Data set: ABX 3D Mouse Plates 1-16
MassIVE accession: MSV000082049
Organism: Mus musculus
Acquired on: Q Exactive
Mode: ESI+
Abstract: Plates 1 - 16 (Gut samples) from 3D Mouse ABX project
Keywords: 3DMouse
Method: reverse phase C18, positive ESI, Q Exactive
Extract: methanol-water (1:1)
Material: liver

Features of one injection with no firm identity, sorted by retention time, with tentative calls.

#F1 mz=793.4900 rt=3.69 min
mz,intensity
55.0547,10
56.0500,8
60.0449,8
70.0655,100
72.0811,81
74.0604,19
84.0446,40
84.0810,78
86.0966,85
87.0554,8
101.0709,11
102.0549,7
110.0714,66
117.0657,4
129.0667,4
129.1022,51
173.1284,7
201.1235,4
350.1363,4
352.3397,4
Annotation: By mass alone: 173.1284 C8H17N2O2+, 129.1022 C6H13N2O+, 110.0714 C5H8N3+, 102.0549 C4H8NO2+, 101.0709 C4H9N2O+, 87.0554 C3H7N2O+, 86.0966 C5H12N+, 84.0810 C5H10N+, 84.0446 C4H6NO+, 74.0604 C3H8NO+, 72.0811 C4H10N+, 70.0655 C4H8N+, 60.0449 C2H6NO+, 56.0500 C3H6N+, 55.0547 C4H7+. Often a marker: 110.0714 (histidine immonium), 86.0966 (leucine or isoleucine immonium), 84.0810 (lysine or pipecolate immonium); isomers are possible.

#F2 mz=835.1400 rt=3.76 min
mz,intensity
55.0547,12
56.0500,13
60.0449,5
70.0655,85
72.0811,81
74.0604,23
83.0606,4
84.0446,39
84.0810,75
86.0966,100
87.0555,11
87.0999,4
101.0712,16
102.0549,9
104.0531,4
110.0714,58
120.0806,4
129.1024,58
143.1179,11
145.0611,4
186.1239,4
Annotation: By mass alone: 143.1179 C7H15N2O+, 129.1024 C6H13N2O+, 110.0714 C5H8N3+, 102.0549 C4H8NO2+, 101.0712 C4H9N2O+, 87.0555 C3H7N2O+, 86.0966 C5H12N+, 84.0810 C5H10N+, 84.0446 C4H6NO+, 74.0604 C3H8NO+, 72.0811 C4H10N+, 70.0655 C4H8N+, 56.0500 C3H6N+, 55.0547 C4H7+. Often a marker: 110.0714 (histidine immonium), 86.0966 (leucine or isoleucine immonium), 84.0810 (lysine or pipecolate immonium); isomers are possible.

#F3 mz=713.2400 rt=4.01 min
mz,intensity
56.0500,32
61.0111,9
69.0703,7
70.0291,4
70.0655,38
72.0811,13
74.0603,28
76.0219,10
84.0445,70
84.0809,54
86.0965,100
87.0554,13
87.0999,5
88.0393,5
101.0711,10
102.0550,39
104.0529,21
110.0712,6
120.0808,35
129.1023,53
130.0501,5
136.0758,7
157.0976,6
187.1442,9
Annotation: By mass alone: 157.0976 C7H13N2O2+, 136.0758 C8H10NO+, 129.1023 C6H13N2O+, 120.0808 C8H10N+, 110.0712 C5H8N3+, 102.0550 C4H8NO2+, 101.0711 C4H9N2O+, 88.0393 C3H6NO2+, 87.0554 C3H7N2O+, 86.0965 C5H12N+, 84.0809 C5H10N+, 84.0445 C4H6NO+, 74.0603 C3H8NO+, 72.0811 C4H10N+, 70.0655 C4H8N+, 69.0703 C5H9+, 56.0500 C3H6N+. Often a marker: 120.0808 (phenylalanine immonium), 86.0965 (leucine or isoleucine immonium), 84.0809 (lysine or pipecolate immonium); isomers are possible. Candidate ion formulas, none certain: C23H45N4O19S+, score 0.09.

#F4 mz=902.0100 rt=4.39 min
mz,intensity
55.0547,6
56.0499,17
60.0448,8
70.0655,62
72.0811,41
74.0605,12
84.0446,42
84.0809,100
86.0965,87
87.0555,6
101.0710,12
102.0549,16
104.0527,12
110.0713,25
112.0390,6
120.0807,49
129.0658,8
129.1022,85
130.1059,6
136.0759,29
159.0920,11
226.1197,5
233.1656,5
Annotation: By mass alone: 159.0920 C10H11N2+, 136.0759 C8H10NO+, 129.1022 C6H13N2O+, 129.0658 C5H9N2O2+, 120.0807 C8H10N+, 112.0390 C5H6NO2+, 110.0713 C5H8N3+, 102.0549 C4H8NO2+, 101.0710 C4H9N2O+, 87.0555 C3H7N2O+, 86.0965 C5H12N+, 84.0809 C5H10N+, 84.0446 C4H6NO+, 74.0605 C3H8NO+, 72.0811 C4H10N+, 70.0655 C4H8N+, 60.0448 C2H6NO+, 56.0499 C3H6N+, 55.0547 C4H7+. Often a marker: 136.0759 (tyrosine immonium), 120.0807 (phenylalanine immonium), 110.0713 (histidine immonium); isomers are possible.

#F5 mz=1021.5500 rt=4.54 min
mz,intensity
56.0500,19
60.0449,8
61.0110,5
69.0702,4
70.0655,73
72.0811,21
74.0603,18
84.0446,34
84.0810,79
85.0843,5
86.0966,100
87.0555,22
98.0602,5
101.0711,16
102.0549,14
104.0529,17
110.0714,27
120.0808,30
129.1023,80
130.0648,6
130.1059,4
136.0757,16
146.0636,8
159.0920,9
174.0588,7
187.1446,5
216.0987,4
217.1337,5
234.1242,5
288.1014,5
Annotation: By mass alone: 159.0920 C10H11N2+, 136.0757 C8H10NO+, 130.0648 C9H8N+, 129.1023 C6H13N2O+, 120.0808 C8H10N+, 110.0714 C5H8N3+, 102.0549 C4H8NO2+, 101.0711 C4H9N2O+, 87.0555 C3H7N2O+, 86.0966 C5H12N+, 84.0810 C5H10N+, 84.0446 C4H6NO+, 74.0603 C3H8NO+, 72.0811 C4H10N+, 70.0655 C4H8N+, 60.0449 C2H6NO+, 56.0500 C3H6N+. Often a marker: 136.0757 (tyrosine immonium), 120.0808 (phenylalanine immonium), 110.0714 (histidine immonium); isomers are possible.

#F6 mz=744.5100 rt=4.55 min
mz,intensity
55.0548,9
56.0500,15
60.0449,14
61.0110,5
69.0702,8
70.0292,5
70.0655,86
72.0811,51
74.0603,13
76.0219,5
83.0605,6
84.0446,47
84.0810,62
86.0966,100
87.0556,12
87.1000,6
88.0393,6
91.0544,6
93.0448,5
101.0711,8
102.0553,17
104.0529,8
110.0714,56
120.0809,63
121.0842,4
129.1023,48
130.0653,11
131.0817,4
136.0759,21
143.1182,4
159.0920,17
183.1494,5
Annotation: By mass alone: 159.0920 C10H11N2+, 136.0759 C8H10NO+, 130.0653 C9H8N+, 129.1023 C6H13N2O+, 120.0809 C8H10N+, 110.0714 C5H8N3+, 102.0553 C4H8NO2+, 101.0711 C4H9N2O+, 93.0448 C5H5N2+, 91.0544 C7H7+, 88.0393 C3H6NO2+, 87.0556 C3H7N2O+, 86.0966 C5H12N+, 84.0810 C5H10N+, 84.0446 C4H6NO+, 83.0605 C4H7N2+, 74.0603 C3H8NO+, 72.0811 C4H10N+, 70.0655 C4H8N+, 70.0292 C3H4NO+, 69.0702 C5H9+, 60.0449 C2H6NO+, 56.0500 C3H6N+, 55.0548 C4H7+. Often a marker: 159.0920 (tryptophan immonium), 136.0759 (tyrosine immonium), 120.0809 (phenylalanine immonium); isomers are possible.

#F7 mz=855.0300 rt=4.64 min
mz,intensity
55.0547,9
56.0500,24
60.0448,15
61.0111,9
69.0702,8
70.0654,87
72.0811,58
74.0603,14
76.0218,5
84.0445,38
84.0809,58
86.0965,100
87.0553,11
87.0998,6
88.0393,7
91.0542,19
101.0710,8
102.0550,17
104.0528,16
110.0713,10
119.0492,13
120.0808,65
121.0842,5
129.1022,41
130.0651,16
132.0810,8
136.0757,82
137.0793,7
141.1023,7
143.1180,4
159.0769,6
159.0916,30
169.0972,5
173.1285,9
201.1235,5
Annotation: By mass alone: 173.1285 C8H17N2O2+, 159.0916 C10H11N2+, 159.0769 C6H11N2O3+, 141.1023 C7H13N2O+, 136.0757 C8H10NO+, 132.0810 C9H10N+, 130.0651 C9H8N+, 129.1022 C6H13N2O+, 120.0808 C8H10N+, 110.0713 C5H8N3+, 102.0550 C4H8NO2+, 101.0710 C4H9N2O+, 91.0542 C7H7+, 88.0393 C3H6NO2+, 87.0553 C3H7N2O+, 86.0965 C5H12N+, 84.0809 C5H10N+, 84.0445 C4H6NO+, 74.0603 C3H8NO+, 72.0811 C4H10N+, 70.0654 C4H8N+, 69.0702 C5H9+, 60.0448 C2H6NO+, 56.0500 C3H6N+, 55.0547 C4H7+. Often a marker: 159.0916 (tryptophan immonium), 136.0757 (tyrosine immonium), 130.0651 (indole methylene); isomers are possible.

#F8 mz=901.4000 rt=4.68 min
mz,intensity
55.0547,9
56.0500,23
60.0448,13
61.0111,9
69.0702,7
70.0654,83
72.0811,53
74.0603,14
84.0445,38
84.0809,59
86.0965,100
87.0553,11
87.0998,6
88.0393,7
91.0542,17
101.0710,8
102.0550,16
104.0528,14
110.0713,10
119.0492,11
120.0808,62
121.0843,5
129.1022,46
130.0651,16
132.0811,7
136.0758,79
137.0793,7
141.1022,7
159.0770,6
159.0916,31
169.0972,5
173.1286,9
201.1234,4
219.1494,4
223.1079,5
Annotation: By mass alone: 173.1286 C8H17N2O2+, 169.0972 C8H13N2O2+, 159.0916 C10H11N2+, 159.0770 C6H11N2O3+, 141.1022 C7H13N2O+, 136.0758 C8H10NO+, 132.0811 C9H10N+, 130.0651 C9H8N+, 129.1022 C6H13N2O+, 120.0808 C8H10N+, 110.0713 C5H8N3+, 102.0550 C4H8NO2+, 101.0710 C4H9N2O+, 91.0542 C7H7+, 88.0393 C3H6NO2+, 87.0553 C3H7N2O+, 86.0965 C5H12N+, 84.0809 C5H10N+, 84.0445 C4H6NO+, 74.0603 C3H8NO+, 72.0811 C4H10N+, 70.0654 C4H8N+, 69.0702 C5H9+, 60.0448 C2H6NO+, 56.0500 C3H6N+, 55.0547 C4H7+. Often a marker: 159.0916 (tryptophan immonium), 136.0758 (tyrosine immonium), 130.0651 (indole methylene); isomers are possible.

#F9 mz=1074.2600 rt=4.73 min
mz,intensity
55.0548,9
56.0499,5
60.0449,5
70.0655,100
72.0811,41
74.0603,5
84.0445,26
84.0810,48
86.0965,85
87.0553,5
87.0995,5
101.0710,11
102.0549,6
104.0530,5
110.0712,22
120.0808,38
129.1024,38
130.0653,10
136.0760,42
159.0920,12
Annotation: By mass alone: 159.0920 C10H11N2+, 136.0760 C8H10NO+, 130.0653 C9H8N+, 129.1024 C6H13N2O+, 120.0808 C8H10N+, 110.0712 C5H8N3+, 102.0549 C4H8NO2+, 101.0710 C4H9N2O+, 87.0553 C3H7N2O+, 86.0965 C5H12N+, 84.0810 C5H10N+, 84.0445 C4H6NO+, 74.0603 C3H8NO+, 72.0811 C4H10N+, 70.0655 C4H8N+, 56.0499 C3H6N+, 55.0548 C4H7+. Often a marker: 136.0760 (tyrosine immonium), 120.0808 (phenylalanine immonium), 110.0712 (histidine immonium); isomers are possible.

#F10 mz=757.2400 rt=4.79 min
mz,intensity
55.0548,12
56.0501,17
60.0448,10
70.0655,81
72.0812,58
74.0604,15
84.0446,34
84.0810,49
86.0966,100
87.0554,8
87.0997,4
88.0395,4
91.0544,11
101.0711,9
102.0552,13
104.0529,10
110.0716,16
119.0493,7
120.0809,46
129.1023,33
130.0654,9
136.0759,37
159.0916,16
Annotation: By mass alone: 159.0916 C10H11N2+, 136.0759 C8H10NO+, 130.0654 C9H8N+, 129.1023 C6H13N2O+, 120.0809 C8H10N+, 110.0716 C5H8N3+, 102.0552 C4H8NO2+, 101.0711 C4H9N2O+, 91.0544 C7H7+, 87.0554 C3H7N2O+, 86.0966 C5H12N+, 84.0810 C5H10N+, 84.0446 C4H6NO+, 74.0604 C3H8NO+, 72.0812 C4H10N+, 70.0655 C4H8N+, 60.0448 C2H6NO+, 56.0501 C3H6N+, 55.0548 C4H7+. Often a marker: 159.0916 (tryptophan immonium), 136.0759 (tyrosine immonium), 120.0809 (phenylalanine immonium); isomers are possible. Candidate ion formulas, none certain: C43H37N2O11+, score 0.12.

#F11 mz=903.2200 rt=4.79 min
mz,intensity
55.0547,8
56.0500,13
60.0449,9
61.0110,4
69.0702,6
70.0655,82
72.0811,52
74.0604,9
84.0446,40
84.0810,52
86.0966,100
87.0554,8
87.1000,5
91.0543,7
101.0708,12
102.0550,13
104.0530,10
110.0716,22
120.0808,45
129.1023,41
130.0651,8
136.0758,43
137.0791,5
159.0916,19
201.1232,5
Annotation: By mass alone: 159.0916 C10H11N2+, 136.0758 C8H10NO+, 130.0651 C9H8N+, 129.1023 C6H13N2O+, 120.0808 C8H10N+, 110.0716 C5H8N3+, 102.0550 C4H8NO2+, 101.0708 C4H9N2O+, 91.0543 C7H7+, 87.0554 C3H7N2O+, 86.0966 C5H12N+, 84.0810 C5H10N+, 84.0446 C4H6NO+, 74.0604 C3H8NO+, 72.0811 C4H10N+, 70.0655 C4H8N+, 69.0702 C5H9+, 60.0449 C2H6NO+, 56.0500 C3H6N+, 55.0547 C4H7+. Often a marker: 159.0916 (tryptophan immonium), 136.0758 (tyrosine immonium), 120.0808 (phenylalanine immonium); isomers are possible.

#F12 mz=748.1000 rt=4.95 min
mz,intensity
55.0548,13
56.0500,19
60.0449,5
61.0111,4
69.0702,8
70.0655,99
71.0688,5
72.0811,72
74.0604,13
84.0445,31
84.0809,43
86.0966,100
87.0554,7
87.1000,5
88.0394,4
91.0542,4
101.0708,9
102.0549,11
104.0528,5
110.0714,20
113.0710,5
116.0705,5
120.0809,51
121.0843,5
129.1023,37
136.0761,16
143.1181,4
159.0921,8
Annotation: By mass alone: 159.0921 C10H11N2+, 136.0761 C8H10NO+, 129.1023 C6H13N2O+, 120.0809 C8H10N+, 113.0710 C5H9N2O+, 110.0714 C5H8N3+, 102.0549 C4H8NO2+, 101.0708 C4H9N2O+, 87.0554 C3H7N2O+, 86.0966 C5H12N+, 84.0809 C5H10N+, 84.0445 C4H6NO+, 74.0604 C3H8NO+, 72.0811 C4H10N+, 70.0655 C4H8N+, 69.0702 C5H9+, 60.0449 C2H6NO+, 56.0500 C3H6N+, 55.0548 C4H7+. Often a marker: 136.0761 (tyrosine immonium), 120.0809 (phenylalanine immonium), 110.0714 (histidine immonium); isomers are possible.

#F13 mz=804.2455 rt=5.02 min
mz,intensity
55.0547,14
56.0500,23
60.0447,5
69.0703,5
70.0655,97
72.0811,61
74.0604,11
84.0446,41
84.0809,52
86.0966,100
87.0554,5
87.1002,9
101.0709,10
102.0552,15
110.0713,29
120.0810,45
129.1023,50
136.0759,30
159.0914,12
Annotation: By mass alone: 159.0914 C10H11N2+, 136.0759 C8H10NO+, 129.1023 C6H13N2O+, 120.0810 C8H10N+, 110.0713 C5H8N3+, 102.0552 C4H8NO2+, 101.0709 C4H9N2O+, 87.0554 C3H7N2O+, 86.0966 C5H12N+, 84.0809 C5H10N+, 84.0446 C4H6NO+, 74.0604 C3H8NO+, 72.0811 C4H10N+, 70.0655 C4H8N+, 69.0703 C5H9+, 56.0500 C3H6N+, 55.0547 C4H7+. Often a marker: 136.0759 (tyrosine immonium), 120.0810 (phenylalanine immonium), 110.0713 (histidine immonium); isomers are possible.

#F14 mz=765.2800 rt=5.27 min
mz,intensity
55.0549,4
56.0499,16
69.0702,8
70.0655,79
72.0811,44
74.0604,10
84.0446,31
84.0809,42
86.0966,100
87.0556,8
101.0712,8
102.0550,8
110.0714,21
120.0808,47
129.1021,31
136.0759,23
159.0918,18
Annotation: By mass alone: 159.0918 C10H11N2+, 136.0759 C8H10NO+, 129.1021 C6H13N2O+, 120.0808 C8H10N+, 110.0714 C5H8N3+, 102.0550 C4H8NO2+, 101.0712 C4H9N2O+, 87.0556 C3H7N2O+, 86.0966 C5H12N+, 84.0809 C5H10N+, 84.0446 C4H6NO+, 74.0604 C3H8NO+, 72.0811 C4H10N+, 70.0655 C4H8N+, 69.0702 C5H9+, 56.0499 C3H6N+. Often a marker: 159.0918 (tryptophan immonium), 136.0759 (tyrosine immonium), 120.0808 (phenylalanine immonium); isomers are possible.

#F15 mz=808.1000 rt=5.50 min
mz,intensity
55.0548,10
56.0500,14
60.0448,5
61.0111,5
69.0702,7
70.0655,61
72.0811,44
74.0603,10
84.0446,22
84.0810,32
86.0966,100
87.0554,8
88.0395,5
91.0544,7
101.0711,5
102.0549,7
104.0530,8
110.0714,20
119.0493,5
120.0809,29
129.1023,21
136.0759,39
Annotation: By mass alone: 136.0759 C8H10NO+, 129.1023 C6H13N2O+, 120.0809 C8H10N+, 110.0714 C5H8N3+, 102.0549 C4H8NO2+, 91.0544 C7H7+, 87.0554 C3H7N2O+, 86.0966 C5H12N+, 84.0810 C5H10N+, 84.0446 C4H6NO+, 74.0603 C3H8NO+, 72.0811 C4H10N+, 70.0655 C4H8N+, 69.0702 C5H9+, 60.0448 C2H6NO+, 56.0500 C3H6N+, 55.0548 C4H7+. Often a marker: 136.0759 (tyrosine immonium), 120.0809 (phenylalanine immonium), 110.0714 (histidine immonium); isomers are possible.

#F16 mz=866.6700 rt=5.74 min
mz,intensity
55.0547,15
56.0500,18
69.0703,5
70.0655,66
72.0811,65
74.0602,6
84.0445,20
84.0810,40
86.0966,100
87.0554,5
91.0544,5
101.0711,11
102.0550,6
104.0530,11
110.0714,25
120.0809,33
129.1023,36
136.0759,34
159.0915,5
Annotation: By mass alone: 159.0915 C10H11N2+, 136.0759 C8H10NO+, 129.1023 C6H13N2O+, 120.0809 C8H10N+, 110.0714 C5H8N3+, 102.0550 C4H8NO2+, 101.0711 C4H9N2O+, 91.0544 C7H7+, 86.0966 C5H12N+, 84.0810 C5H10N+, 84.0445 C4H6NO+, 74.0602 C3H8NO+, 72.0811 C4H10N+, 70.0655 C4H8N+, 69.0703 C5H9+, 56.0500 C3H6N+, 55.0547 C4H7+. Often a marker: 136.0759 (tyrosine immonium), 120.0809 (phenylalanine immonium), 110.0714 (histidine immonium); isomers are possible.

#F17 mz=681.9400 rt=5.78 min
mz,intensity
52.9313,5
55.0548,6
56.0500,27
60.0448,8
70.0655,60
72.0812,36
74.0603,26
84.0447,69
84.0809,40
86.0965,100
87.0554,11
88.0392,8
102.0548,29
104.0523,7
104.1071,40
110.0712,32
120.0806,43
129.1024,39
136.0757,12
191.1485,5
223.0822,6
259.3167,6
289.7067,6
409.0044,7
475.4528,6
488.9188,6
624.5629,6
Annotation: By mass alone: 136.0757 C8H10NO+, 129.1024 C6H13N2O+, 120.0806 C8H10N+, 110.0712 C5H8N3+, 104.1071 C5H14NO+, 102.0548 C4H8NO2+, 88.0392 C3H6NO2+, 87.0554 C3H7N2O+, 86.0965 C5H12N+, 84.0809 C5H10N+, 84.0447 C4H6NO+, 74.0603 C3H8NO+, 72.0812 C4H10N+, 70.0655 C4H8N+, 60.0448 C2H6NO+, 56.0500 C3H6N+, 55.0548 C4H7+. Often a marker: 120.0806 (phenylalanine immonium), 110.0712 (histidine immonium), 104.1071 (choline); isomers are possible.

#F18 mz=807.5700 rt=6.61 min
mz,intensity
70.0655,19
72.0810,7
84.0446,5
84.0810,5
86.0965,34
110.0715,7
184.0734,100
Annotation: By mass alone: 110.0715 C5H8N3+, 86.0965 C5H12N+, 84.0810 C5H10N+, 72.0810 C4H10N+, 70.0655 C4H8N+. Often a marker: 70.0655 (proline immonium); isomers are possible.
